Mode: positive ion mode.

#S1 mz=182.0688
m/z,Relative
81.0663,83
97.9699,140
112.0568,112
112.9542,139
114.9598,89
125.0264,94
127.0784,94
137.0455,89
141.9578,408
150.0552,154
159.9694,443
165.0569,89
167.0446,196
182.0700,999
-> No annotation. RT 1.1 min.

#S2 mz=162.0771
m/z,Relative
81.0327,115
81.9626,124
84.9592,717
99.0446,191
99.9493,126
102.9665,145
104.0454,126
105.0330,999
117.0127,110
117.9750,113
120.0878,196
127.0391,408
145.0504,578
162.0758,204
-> Best ion formula, uncertain: C6H12NO4+. This scan alone may not settle the call. Some main peaks are unassigned, so the spectrum may be mixed. RT 1.1 min.

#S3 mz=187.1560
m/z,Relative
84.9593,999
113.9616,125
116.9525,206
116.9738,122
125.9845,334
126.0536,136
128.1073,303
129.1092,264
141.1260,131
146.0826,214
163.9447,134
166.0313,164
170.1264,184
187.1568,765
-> Best ion formula, uncertain: C8H19N4O+. The call may need more than this one scan. Some main peaks are unassigned, so the spectrum may be mixed. RT 1.0 min.

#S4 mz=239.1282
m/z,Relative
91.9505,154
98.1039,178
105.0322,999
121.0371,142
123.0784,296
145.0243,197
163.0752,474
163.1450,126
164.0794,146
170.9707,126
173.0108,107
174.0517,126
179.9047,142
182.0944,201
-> The ion is C13H19O4+. This scan alone may not settle the call. RT 1.1 min.

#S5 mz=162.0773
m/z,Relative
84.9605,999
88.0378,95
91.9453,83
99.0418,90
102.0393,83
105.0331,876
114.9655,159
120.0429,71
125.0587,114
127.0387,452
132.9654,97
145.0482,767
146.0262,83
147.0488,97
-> The ion is C6H12NO4+. This scan alone may not settle the call. Some main peaks are unassigned, so the spectrum may be mixed. RT 1.0 min.

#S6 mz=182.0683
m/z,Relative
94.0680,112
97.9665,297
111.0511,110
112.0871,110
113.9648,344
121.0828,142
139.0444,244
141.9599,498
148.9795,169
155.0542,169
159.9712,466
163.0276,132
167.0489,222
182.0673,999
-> Unassigned. RT 1.1 min.

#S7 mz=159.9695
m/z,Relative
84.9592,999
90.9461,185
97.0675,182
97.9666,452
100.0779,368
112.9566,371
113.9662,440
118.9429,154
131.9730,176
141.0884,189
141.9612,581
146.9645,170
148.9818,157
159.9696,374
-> Likely inorganic or metal-containing ion. Estimated probability 0.65. RT 1.3 min.

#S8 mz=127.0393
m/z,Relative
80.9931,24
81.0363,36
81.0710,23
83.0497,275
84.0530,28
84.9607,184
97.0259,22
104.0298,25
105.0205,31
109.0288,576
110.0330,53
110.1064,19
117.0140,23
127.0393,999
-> Best ion formula, uncertain: C6H7O3+. This scan alone may not settle the call. Estimated probability 0.69. RT 1.2 min.
Peak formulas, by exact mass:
- 127.0393: precursor
- 109.0288: C6H5O2+ (H2O lost)
- 83.0497: C5H7O+ (CO2 lost)

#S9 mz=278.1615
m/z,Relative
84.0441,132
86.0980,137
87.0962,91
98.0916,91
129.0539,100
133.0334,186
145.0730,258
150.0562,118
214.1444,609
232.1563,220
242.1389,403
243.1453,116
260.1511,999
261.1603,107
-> Best ion formula, uncertain: C12H24NO6+. This scan alone may not settle the call. RT 1.3 min.

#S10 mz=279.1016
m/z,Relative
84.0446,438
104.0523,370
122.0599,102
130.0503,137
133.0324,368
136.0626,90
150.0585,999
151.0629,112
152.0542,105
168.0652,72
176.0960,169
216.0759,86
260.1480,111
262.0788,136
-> Likely gamma-Glutamylmethionine, CSCCC(NC(=O)CCC(N)C(=O)O)C(=O)O (C10H18N2O5S, [M+H]+). Likely class: Carboxylic acids and derivatives. Estimated probability 0.79. RT 1.0 min.
Peak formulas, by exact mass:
- 168.0652: C8H10NO3+ (C2H9NO2S lost)
- 150.0585: C5H12NO2S+ (*NC(CCSC)C(=O)O)
- 133.0324: C5H9O2S+ (*C(CCSC)C(=O)O)
- 130.0503: C5H8NO3+ (*C(=O)CCC(N)C(=O)O)
- 122.0599: C7H8NO+ (C3H11NO4S lost)
- 104.0523: C4H10NS+ (C6H9NO5 lost)
- 84.0446: C4H6NO+ (C6H13NO4S lost)
Possible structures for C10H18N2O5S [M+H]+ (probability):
- gamma-Glutamylmethionine, CSCCC(NC(=O)CCC(N)C(=O)O)C(=O)O: 79%
- something else: 21%

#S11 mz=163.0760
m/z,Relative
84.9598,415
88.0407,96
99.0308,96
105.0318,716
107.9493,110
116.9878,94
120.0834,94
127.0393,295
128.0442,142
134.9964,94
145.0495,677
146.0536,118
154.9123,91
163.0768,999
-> The ion is C10H11O2+. This scan alone may not settle the call. Some main peaks are unassigned, so the spectrum may be mixed. RT 0.9 min.

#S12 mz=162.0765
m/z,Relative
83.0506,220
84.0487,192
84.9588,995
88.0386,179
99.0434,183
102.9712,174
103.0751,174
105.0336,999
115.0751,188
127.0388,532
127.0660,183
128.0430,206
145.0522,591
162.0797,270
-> The ion is C6H12NO4+. Some main peaks are unassigned, so the spectrum may be mixed. RT 0.9 min.

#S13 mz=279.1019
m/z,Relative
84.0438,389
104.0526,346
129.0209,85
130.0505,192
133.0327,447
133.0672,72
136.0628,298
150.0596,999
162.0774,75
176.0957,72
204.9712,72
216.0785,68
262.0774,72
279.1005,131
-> The ion is C10H19N2O5S+. Likely class: Carboxylic acids and derivatives. Estimated probability 0.98. RT 0.9 min.
Peak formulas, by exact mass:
- 279.1005: precursor
- 162.0774: C6H12NO4+ (C4H7NOS lost)
- 136.0628: C7H8N2O+•
- 133.0327: C5H9O2S+ (C5H10N2O3 lost)
- 130.0505: C5H8NO3+ (C5H11NO2S lost)
- 104.0526: C4H10NS+ (C6H9NO5 lost)
- 84.0438: C4H6NO+ (C6H13NO4S lost)

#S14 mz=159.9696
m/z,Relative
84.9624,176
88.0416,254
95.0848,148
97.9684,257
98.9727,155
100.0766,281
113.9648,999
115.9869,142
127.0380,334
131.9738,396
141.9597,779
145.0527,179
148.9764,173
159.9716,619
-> Likely inorganic or metal-containing ion. Estimated probability 0.65. RT 1.2 min.

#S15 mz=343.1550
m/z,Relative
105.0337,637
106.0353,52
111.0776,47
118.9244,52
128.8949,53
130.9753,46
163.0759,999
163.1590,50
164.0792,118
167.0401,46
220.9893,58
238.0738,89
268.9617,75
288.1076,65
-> [M+H]+ of C20H22O5; a weak lead is Di(propylene glycol) dibenzoate, CC(COCC(C)OC(=O)c1ccccc1)OC(=O)c1ccccc1 or something close to it. This scan alone may not settle the call. Estimated probability 0.69. RT 1.3 min.
Peak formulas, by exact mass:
- 163.0759: C10H11O2+ (C10H12O3 lost)
- 105.0337: C7H5O+
Possible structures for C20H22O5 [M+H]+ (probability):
- Di(propylene glycol) dibenzoate, CC(COCC(C)OC(=O)c1ccccc1)OC(=O)c1ccccc1: 39%
- 3-(2-benzoyloxypropoxy)propyl benzoate, CC(COCCCOC(=O)c1ccccc1)OC(=O)c1ccccc1: 12%
- 2-(2-benzoyloxypropoxy)propyl benzoate, CC(COC(=O)c1ccccc1)OCC(C)OC(=O)c1ccccc1: 10%
- 3-(3-benzoyloxypropoxy)propyl benzoate, O=C(OCCCOCCCOC(=O)c1ccccc1)c1ccccc1: 8%
- something else: 31%

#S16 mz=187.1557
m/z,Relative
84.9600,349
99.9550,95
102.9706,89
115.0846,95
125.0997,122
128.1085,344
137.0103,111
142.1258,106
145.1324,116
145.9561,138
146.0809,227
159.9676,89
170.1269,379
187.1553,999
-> Best ion formula, uncertain: C8H19N4O+. The call may need more than this one scan. RT 1.0 min.

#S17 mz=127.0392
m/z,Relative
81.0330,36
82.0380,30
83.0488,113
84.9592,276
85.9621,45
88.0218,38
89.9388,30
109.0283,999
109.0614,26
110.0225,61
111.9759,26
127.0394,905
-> The ion is C6H7O3+. This scan alone may not settle the call. Estimated probability 0.90. RT 1.2 min.
Peak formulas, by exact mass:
- 127.0394: precursor
- 109.0283: C6H5O2+ (H2O lost)
- 83.0488: C5H7O+ (CO2 lost)

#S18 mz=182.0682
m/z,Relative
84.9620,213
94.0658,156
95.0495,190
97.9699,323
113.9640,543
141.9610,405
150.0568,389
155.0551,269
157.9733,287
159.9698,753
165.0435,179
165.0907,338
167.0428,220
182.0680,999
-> No confident match or formula. RT 1.1 min.

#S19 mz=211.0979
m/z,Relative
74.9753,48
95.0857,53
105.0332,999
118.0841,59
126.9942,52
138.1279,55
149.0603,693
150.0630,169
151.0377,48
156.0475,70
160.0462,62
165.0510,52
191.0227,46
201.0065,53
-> Likely 2-(2-Hydroxyethoxy)ethyl benzoate, O=C(OCCOCCO)c1ccccc1 (C11H14O4, [M+H]+). Likely class: Benzene and substituted derivatives. This scan alone may not settle the call. Estimated probability 0.76. RT 1.1 min.
Peak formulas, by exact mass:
- 149.0603: C9H9O2+ (*CCOC(=O)c1ccccc1)
- 105.0332: C7H5O+ benzoyl
- 95.0857: C7H11+ (C4H4O4 lost)
Possible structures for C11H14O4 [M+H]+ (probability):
- 2-(2-Hydroxyethoxy)ethyl benzoate, O=C(OCCOCCO)c1ccccc1: 76%
- something else: 24%

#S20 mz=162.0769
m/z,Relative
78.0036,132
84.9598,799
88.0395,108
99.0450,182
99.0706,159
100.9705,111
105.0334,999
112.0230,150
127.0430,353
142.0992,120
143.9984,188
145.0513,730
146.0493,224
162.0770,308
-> Best ion formula, uncertain: C6H12NO4+. This scan alone may not settle the call. Some main peaks are unassigned, so the spectrum may be mixed. RT 1.1 min.

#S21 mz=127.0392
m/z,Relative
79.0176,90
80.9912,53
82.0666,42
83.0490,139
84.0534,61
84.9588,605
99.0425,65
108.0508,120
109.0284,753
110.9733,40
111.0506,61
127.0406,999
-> The ion is C6H7O3+. This scan alone may not settle the call. Estimated probability 0.90. RT 1.2 min.
Peak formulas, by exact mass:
- 127.0406: precursor
- 109.0284: C6H5O2+ (H2O lost)
- 83.0490: C5H7O+ (CO2 lost)
- 79.0176: C5H3O+ (CH4O2 lost)

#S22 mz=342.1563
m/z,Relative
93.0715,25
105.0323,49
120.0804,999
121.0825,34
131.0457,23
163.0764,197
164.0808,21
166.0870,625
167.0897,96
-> By mass alone: 166.0870 C9H12NO2+, 120.0804 C8H10N+. Commonly read as 120.0804 (phenylalanine immonium), though other structures fit. RT 1.1 min.

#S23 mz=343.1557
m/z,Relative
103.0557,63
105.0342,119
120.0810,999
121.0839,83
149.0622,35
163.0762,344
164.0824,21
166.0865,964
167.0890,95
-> By mass alone: 120.0810 C8H10N+. Commonly read as 120.0810 (phenylalanine immonium), though other structures fit. RT 1.1 min.

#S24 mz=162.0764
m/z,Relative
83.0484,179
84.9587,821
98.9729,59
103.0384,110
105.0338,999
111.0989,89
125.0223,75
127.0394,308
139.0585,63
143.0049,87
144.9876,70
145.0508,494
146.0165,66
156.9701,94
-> The ion is C6H12NO4+. This scan alone may not settle the call. Some main peaks are unassigned, so the spectrum may be mixed. RT 1.1 min.

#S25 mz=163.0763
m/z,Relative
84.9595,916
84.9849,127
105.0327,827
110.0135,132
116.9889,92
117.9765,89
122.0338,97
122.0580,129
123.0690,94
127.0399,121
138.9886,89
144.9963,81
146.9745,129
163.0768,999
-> The ion is C10H11O2+. This scan alone may not settle the call. RT 1.3 min.

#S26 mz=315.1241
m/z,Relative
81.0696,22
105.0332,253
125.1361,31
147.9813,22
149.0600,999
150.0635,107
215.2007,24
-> Ion C18H19O5+, likely [M+H]+ of C18H18O5; structure open. This scan alone may not settle the call. Estimated probability 0.79. RT 1.1 min.
Peak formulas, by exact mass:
- 149.0600: C9H9O2+ (C9H10O3 lost)
- 105.0332: C7H5O+
Possible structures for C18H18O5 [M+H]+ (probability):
- Diethylene glycol dibenzoate, O=C(OCCOCCOC(=O)c1ccccc1)c1ccccc1: 33%
- something else: 67%

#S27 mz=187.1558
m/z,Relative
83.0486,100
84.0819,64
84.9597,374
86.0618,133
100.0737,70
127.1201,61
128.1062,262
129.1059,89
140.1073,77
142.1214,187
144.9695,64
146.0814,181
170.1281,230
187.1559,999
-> Best ion formula, uncertain: C8H19N4O+. The call may need more than this one scan. RT 1.0 min.

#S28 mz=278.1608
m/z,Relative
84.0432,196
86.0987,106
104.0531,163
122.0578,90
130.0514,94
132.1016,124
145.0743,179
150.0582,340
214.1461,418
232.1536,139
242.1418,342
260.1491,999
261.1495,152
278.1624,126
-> Ion C12H24NO6+, likely [M+H]+ of C12H23NO6; structure open. RT 1.3 min.

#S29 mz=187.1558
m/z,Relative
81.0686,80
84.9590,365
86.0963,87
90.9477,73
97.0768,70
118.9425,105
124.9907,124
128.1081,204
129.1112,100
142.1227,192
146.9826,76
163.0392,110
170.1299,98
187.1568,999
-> Best ion formula, uncertain: C8H19N4O+. The call may need more than this one scan. RT 1.0 min.

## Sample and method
Organism or sample type: Homo sapiens
Mass spectrometer: maXis
Sample metadata: clinical group: rotavirus vaccine non-responder; recent antibiotic use: <6 months; extract: ethanol extraction; material: stool
Study: CMI - UVA Fecal Metabolomics 10.11.2018
Keywords: CMI, GNPS, Fecal, Metabolomics
